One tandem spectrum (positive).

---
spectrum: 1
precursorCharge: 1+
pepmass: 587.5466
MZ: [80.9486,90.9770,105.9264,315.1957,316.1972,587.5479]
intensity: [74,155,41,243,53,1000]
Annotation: Likely inorganic or metal-containing ion. This scan alone may not settle the call. Estimated probability 0.76. Eluted at 7.6 min.

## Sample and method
Sample origin: Homo sapiens
Mass spectrometer: Q Exactive
Preparation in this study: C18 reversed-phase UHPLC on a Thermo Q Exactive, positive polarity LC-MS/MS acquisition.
Method: C18 RP-UHPLC, positive mode, Q Exactive
Material: feces
Title: ONR HumanStudy
